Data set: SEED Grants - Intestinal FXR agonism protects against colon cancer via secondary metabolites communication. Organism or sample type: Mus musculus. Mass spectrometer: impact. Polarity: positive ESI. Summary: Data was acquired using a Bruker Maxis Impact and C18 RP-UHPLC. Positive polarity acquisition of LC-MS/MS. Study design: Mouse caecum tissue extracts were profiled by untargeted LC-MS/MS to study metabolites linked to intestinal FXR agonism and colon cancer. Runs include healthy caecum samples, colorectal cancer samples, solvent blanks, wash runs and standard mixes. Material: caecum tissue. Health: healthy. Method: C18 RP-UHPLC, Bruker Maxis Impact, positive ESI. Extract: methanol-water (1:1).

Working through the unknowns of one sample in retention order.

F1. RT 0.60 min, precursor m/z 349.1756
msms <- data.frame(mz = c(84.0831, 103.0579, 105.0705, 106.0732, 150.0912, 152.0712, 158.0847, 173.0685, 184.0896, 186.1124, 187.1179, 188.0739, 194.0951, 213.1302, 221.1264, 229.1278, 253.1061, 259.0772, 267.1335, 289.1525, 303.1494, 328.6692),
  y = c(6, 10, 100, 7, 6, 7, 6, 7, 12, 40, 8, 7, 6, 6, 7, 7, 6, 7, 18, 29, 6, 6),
  annotation = c(NA, NA, "C8H9+", NA, "C9H12NO+", "C8H10NO2+", NA, NA, NA, "C9H16NO3+", NA, NA, NA, NA, NA, NA, NA, NA, "C13H19N2O4+ (C5H6O lost)", NA, NA, NA))
Best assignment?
Best ion formula, uncertain: C18H25N2O5+. Another ion of the same compound would help confirm this.

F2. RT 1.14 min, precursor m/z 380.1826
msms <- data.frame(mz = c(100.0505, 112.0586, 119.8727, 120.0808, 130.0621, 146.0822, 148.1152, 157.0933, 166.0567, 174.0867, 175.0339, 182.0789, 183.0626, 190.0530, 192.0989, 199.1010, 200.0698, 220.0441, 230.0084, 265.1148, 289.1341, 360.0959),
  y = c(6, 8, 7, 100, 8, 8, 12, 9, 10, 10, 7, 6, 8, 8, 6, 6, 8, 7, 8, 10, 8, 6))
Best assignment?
By mass alone: 120.0808 C8H10N+, 100.0505 C3H6N3O+. Often a marker: 120.0808 (phenylalanine immonium); isomers are possible.

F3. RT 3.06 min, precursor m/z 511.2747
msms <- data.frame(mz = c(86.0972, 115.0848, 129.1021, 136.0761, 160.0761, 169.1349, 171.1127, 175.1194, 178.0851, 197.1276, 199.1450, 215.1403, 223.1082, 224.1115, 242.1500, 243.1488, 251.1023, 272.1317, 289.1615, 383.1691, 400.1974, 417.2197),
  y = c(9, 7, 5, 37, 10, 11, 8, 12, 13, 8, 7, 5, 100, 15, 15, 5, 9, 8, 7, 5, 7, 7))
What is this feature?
By mass alone: 171.1127 C8H15N2O2+, 136.0761 C8H10NO+, 129.1021 C6H13N2O+. Often a marker: 136.0761 (tyrosine immonium); isomers are possible.

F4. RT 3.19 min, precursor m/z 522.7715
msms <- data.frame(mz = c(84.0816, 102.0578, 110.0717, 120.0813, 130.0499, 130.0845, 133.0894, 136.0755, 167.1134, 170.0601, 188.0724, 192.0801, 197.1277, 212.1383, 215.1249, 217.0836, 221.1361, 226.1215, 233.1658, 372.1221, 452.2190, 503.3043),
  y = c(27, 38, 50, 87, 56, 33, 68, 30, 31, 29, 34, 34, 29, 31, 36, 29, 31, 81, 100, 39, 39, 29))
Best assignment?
By mass alone: 136.0755 C8H10NO+, 130.0499 C5H8NO3+, 120.0813 C8H10N+, 110.0717 C5H8N3+. Often a marker: 136.0755 (tyrosine immonium), 120.0813 (phenylalanine immonium), 110.0717 (histidine immonium); isomers are possible.

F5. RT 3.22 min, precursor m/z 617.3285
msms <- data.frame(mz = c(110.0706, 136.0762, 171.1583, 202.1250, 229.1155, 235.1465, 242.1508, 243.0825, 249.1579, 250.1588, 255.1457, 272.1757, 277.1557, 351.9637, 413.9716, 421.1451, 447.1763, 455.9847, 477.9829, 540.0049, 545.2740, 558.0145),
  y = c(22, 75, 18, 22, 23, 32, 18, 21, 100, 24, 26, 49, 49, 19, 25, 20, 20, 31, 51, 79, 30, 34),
  annotation = c("C5H8N3+", "C8H10NO+", NA, NA, NA, NA, "C11H20N3O3+", "C6H15N2O8+", NA, NA, "C11H19N4O3+", "C16H22N3O+", "C15H21N2O3+", NA, NA, NA, "C22H27N2O8+", NA, NA, NA, NA, NA))
What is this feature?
Best ion formula, uncertain: C30H45N6O8+. Another ion of the same compound would help confirm this.

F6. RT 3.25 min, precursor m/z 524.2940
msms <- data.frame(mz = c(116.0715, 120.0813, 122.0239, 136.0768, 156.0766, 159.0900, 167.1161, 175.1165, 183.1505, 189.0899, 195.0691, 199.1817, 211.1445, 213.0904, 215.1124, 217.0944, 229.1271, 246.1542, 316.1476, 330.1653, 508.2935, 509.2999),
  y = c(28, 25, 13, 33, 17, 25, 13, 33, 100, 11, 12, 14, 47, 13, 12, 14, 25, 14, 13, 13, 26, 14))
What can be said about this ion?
By mass alone: 156.0766 C6H10N3O2+, 120.0813 C8H10N+. Often a marker: 120.0813 (phenylalanine immonium); isomers are possible.

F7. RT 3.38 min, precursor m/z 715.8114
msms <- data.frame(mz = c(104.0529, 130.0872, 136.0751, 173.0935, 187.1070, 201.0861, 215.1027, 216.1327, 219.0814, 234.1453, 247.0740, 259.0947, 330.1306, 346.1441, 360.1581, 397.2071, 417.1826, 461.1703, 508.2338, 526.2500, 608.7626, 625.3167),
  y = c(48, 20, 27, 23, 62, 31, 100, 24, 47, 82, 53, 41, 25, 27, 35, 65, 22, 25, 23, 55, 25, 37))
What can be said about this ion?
No annotation.

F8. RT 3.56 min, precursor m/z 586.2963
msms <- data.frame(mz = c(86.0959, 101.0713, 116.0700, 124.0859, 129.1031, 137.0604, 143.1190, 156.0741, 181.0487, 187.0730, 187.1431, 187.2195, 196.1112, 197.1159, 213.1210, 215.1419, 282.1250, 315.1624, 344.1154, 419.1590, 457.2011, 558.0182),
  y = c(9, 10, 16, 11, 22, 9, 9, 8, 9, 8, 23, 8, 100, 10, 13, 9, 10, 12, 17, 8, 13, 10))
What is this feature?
By mass alone: 137.0604 C8H9O2+, 101.0713 C4H9N2O+, 86.0959 C5H12N+.

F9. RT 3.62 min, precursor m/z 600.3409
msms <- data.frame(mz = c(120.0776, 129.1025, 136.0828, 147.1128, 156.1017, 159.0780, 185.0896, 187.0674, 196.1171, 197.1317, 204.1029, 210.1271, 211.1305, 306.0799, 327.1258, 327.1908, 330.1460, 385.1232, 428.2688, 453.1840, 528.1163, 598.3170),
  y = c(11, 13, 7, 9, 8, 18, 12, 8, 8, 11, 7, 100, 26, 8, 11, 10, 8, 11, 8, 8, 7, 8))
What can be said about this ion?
By mass alone: 156.1017 C8H14NO2+, 147.1128 C6H15N2O2+, 129.1025 C6H13N2O+.

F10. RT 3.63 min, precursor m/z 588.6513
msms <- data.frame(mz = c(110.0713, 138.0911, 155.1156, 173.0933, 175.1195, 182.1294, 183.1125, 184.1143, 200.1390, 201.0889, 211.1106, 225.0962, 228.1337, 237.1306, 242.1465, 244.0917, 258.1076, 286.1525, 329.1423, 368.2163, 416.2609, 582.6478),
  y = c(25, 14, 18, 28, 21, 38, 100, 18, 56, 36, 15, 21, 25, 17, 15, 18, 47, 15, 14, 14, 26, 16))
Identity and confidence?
By mass alone: 138.0911 C8H12NO+, 110.0713 C5H8N3+. Often a marker: 110.0713 (histidine immonium); isomers are possible.

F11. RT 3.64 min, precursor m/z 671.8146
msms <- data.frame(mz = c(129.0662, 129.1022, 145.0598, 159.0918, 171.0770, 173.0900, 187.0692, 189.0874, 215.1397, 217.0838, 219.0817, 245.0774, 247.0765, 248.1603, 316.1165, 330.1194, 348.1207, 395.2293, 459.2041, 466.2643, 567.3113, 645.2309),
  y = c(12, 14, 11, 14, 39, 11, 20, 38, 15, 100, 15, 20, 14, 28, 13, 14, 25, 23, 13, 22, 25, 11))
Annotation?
By mass alone: 171.0770 C7H11N2O3+, 159.0918 C10H11N2+, 129.1022 C6H13N2O+, 129.0662 C5H9N2O2+.

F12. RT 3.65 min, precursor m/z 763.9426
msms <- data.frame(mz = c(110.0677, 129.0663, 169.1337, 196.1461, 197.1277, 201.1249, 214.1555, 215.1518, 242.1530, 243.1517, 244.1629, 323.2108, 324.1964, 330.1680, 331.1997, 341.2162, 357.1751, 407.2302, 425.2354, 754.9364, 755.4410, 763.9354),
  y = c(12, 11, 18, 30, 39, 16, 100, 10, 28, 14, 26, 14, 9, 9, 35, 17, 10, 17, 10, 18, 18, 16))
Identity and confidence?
By mass alone: 169.1337 C9H17N2O+, 129.0663 C5H9N2O2+.

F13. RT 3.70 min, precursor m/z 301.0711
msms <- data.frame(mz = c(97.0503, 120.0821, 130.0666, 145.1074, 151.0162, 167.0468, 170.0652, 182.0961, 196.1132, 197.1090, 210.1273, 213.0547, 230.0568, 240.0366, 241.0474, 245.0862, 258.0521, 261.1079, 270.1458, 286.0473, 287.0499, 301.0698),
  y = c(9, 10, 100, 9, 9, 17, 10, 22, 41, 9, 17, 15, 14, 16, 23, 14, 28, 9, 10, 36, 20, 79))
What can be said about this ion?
Not annotated.

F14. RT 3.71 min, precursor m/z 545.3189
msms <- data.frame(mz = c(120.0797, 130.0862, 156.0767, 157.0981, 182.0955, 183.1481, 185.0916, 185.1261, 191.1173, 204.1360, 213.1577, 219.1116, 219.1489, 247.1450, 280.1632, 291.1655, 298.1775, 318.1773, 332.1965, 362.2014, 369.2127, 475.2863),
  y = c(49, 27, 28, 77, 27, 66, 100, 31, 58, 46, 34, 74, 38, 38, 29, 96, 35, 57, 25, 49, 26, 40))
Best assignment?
By mass alone: 156.0767 C6H10N3O2+, 130.0862 C6H12NO2+.

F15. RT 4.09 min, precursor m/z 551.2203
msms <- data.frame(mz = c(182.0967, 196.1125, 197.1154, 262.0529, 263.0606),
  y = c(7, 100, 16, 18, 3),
  annotation = c("C13H12N+", "C14H14N+", NA, "C13H12NO3S+", NA))
Best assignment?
Best ion formula, uncertain: C30H35N2O6S+.
Chance of each structure for C30H35N2O6S [M+H]+: CC(=O)N(C=CC=CC=CC1=[N+](CCCCCC(=O)O)c2ccc(S(=O)(=O)O)cc2C1(C)C)c1ccccc1 (0.22); something else (0.78)

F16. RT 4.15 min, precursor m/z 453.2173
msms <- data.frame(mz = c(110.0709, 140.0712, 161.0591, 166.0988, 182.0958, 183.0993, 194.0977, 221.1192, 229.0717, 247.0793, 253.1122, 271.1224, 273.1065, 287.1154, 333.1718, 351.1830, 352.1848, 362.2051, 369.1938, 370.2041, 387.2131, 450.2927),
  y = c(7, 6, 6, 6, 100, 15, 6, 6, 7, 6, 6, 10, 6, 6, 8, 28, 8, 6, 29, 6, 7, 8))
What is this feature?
By mass alone: 140.0712 C7H10NO2+, 110.0709 C5H8N3+.

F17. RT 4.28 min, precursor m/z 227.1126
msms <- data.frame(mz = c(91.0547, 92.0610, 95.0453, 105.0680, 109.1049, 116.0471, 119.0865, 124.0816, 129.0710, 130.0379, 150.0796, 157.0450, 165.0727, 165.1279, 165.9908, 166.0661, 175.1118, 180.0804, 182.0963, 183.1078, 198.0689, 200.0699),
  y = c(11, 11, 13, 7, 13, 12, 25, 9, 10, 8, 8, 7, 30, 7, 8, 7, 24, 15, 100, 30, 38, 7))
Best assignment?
Unknown.

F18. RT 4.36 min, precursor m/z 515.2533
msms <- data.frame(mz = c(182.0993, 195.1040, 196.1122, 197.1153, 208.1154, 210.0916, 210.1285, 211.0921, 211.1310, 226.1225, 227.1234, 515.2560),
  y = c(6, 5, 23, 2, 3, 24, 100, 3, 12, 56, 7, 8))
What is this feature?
Formula candidates: C23H39N4O7S+ (94% of fragment height).

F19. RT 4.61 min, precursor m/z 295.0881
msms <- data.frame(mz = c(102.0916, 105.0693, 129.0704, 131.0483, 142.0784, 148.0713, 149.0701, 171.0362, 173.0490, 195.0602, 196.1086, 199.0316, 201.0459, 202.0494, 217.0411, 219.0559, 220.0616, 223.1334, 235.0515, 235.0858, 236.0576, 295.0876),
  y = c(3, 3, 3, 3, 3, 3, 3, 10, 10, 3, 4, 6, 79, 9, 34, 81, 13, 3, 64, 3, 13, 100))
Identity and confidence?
Composition C18H16O2P+; not identified further.

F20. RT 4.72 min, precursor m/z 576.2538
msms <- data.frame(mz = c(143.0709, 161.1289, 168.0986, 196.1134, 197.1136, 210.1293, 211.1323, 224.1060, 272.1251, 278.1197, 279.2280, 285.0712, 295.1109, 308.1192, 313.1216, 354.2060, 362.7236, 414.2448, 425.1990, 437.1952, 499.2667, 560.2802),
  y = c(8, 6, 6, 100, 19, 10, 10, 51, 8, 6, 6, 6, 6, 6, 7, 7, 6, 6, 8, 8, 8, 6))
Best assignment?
By mass alone: 161.1289 C7H17N2O2+, 143.0709 C7H11O3+.

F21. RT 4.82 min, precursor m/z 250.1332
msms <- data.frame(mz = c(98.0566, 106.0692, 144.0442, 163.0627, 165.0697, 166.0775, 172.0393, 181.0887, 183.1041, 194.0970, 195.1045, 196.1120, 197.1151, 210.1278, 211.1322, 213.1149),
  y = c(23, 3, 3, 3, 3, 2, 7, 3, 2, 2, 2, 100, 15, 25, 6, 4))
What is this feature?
Formula candidates: C16H16N3+ (48% of fragment height).

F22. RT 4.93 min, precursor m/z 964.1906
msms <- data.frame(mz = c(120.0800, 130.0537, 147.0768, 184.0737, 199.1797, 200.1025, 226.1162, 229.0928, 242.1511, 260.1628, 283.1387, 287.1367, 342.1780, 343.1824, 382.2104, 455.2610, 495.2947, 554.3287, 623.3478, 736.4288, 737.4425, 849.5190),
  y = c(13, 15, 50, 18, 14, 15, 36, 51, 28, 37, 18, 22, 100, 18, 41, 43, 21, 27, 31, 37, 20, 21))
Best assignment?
By mass alone: 147.0768 C5H11N2O3+.
